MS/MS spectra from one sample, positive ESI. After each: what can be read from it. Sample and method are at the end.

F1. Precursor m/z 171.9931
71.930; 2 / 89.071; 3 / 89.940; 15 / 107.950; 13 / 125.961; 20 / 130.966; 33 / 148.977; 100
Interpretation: Likely inorganic or metal-containing ion. Estimated probability 0.80. Retention time: 2.5 min.

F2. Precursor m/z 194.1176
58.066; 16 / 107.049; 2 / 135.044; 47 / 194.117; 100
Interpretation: [M]+ of C11H16NO2; best candidate, uncertain: (4-carboxyphenyl)methyl-trimethylazanium, C[N+](C)(C)Cc1ccc(C(=O)O)cc1. Estimated probability 0.58. Retention time: 1.9 min.
Peak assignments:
m/z 194.117 C11H16NO2+ precursor
m/z 135.044 C8H7O2+ loss of C3H9N
m/z 107.049 C7H7O+ loss of C4H9NO
m/z 58.066 C3H8N+
Structure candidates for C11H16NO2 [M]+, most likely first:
(4-carboxyphenyl)methyl-trimethylazanium, C[N+](C)(C)Cc1ccc(C(=O)O)cc1, p=0.58
(3-carboxyphenyl)methyl-trimethylazanium, C[N+](C)(C)Cc1cccc(C(=O)O)c1, p=0.06
something else, p=0.36

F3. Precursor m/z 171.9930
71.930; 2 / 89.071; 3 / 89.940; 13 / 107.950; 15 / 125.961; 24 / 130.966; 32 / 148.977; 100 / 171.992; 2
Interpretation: Likely inorganic or metal-containing ion. Estimated probability 0.80. Retention time: 3.1 min.

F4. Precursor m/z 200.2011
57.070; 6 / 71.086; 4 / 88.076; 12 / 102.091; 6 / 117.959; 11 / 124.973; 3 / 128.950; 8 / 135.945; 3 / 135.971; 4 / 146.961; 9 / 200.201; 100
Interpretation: Likely Dodecanamide, CCCCCCCCCCCC(N)=O or a close isomer (C12H25NO, [M+H]+). Retention time: 5.1 min.

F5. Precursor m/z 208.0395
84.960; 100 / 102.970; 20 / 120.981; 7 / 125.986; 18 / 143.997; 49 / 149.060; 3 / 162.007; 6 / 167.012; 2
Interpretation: Reads as calcium adduct ion (CaC7H10N3O2+). Estimated probability 0.80. Retention time: 5.4 min.

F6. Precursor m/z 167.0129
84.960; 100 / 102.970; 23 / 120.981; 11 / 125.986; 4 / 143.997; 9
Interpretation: Likely inorganic or metal-containing ion. Estimated probability 0.80. Retention time: 2.5 min.

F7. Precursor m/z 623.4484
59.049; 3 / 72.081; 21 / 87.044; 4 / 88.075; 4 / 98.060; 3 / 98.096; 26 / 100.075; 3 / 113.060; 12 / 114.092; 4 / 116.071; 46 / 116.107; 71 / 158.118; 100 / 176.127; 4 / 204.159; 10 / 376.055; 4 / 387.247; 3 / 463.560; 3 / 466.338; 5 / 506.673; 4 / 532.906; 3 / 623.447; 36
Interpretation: Ranked ion formulas (unconfirmed): C31H63N2O10+ 0.13. Retention time: 3.0 min.

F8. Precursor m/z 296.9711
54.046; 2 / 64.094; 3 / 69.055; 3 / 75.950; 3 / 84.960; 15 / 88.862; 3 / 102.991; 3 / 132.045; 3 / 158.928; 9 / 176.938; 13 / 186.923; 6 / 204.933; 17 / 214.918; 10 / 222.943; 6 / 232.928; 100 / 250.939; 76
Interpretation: Likely inorganic or metal-containing ion. Estimated probability 0.80. Retention time: 3.3 min.

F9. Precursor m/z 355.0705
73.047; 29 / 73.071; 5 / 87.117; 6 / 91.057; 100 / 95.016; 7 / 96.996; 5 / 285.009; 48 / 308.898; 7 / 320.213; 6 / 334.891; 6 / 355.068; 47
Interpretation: Likely siloxane background ion. Estimated probability 0.95. Retention time: 5.6 min.

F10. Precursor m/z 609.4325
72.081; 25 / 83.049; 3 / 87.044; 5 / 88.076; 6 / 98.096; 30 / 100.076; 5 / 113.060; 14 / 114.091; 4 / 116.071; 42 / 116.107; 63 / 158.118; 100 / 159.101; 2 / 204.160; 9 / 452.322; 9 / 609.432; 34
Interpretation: Ion C30H61N2O10+, likely [M+H]+ of C30H60N2O10; structure open. Estimated probability 0.81. Retention time: 2.7 min.
Peak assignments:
m/z 609.432 C30H61N2O10+ precursor
m/z 452.322 C22H46NO8+
m/z 204.160 C10H22NO3+
m/z 158.118 C8H16NO2+
m/z 116.107 C6H14NO+
m/z 116.071 C5H10NO2+
m/z 113.060 C6H9O2+
m/z 100.076 C5H10NO+
m/z 98.096 C6H12N+
m/z 88.076 C4H10NO+
m/z 87.044 C4H7O2+
m/z 72.081 C4H10N+
Structure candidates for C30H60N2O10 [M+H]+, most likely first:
CCC(O)C(C)(O)C(O)C(C)N(C)CC(C)CC(C)(O)C(OC1OC(C)CC(N(C)C)C1O)C(C)C(O)C(C)C(=O)O, p=0.18
something else, p=0.82

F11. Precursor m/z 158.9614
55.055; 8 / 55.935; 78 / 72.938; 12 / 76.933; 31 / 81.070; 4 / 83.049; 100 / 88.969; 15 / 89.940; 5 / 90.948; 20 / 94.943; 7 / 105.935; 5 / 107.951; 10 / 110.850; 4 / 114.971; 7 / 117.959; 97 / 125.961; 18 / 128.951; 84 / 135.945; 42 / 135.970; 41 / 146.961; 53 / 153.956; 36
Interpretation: Likely inorganic or metal-containing ion. Estimated probability 0.80. Retention time: 2.7 min.

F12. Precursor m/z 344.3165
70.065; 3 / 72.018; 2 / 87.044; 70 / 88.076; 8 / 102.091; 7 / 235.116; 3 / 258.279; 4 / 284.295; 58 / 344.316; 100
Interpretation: Ion C20H42NO3+, likely [M+H]+ of C20H41NO3; structure open. Estimated probability 0.90. Retention time: 5.2 min.
Peak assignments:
m/z 344.316 C20H42NO3+ precursor
m/z 284.295 C18H38NO+ loss of C2H4O2
m/z 258.279 C16H36NO+ loss of C4H6O2
m/z 102.091 C5H12NO+
m/z 88.076 C4H10NO+
m/z 87.044 C4H7O2+
Structure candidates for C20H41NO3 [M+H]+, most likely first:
CCCCCCCCCCCCCCN(CCO)CCOC(C)=O (in silico), p=0.19
something else, p=0.81

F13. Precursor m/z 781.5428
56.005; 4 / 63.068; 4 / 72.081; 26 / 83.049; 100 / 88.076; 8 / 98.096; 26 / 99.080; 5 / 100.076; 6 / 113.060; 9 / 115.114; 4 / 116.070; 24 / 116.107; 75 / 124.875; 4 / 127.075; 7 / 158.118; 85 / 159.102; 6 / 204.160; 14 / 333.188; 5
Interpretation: Unknown. Retention time: 3.0 min.

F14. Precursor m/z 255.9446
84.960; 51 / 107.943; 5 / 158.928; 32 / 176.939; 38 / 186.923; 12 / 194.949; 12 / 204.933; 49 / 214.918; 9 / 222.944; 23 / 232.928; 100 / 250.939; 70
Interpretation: Likely inorganic or metal-containing ion. Estimated probability 0.80. Retention time: 3.8 min.

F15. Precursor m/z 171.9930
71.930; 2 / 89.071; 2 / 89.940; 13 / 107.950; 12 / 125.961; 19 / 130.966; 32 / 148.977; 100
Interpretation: Likely inorganic or metal-containing ion. Estimated probability 0.80. Retention time: 2.1 min.

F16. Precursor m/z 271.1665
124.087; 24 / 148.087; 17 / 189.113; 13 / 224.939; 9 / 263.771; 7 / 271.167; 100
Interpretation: Ion formula probably C14H19N6+. Estimated probability 0.51. Retention time: 2.8 min.
Peak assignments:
m/z 271.167 C14H19N6+ precursor
m/z 189.113 C10H13N4+ loss of C4H6N2
m/z 148.087 C8H10N3+
m/z 124.087 C6H10N3+

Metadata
Mass spectrometer: Q Exactive
Study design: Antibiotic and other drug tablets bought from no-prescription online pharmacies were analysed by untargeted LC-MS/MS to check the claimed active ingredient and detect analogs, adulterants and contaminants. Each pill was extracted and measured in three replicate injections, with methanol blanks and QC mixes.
Material: drug tablet or capsule
Method: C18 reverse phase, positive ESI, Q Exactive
Extract: methanol-water (1:1)
Drug class: macrolide
Title: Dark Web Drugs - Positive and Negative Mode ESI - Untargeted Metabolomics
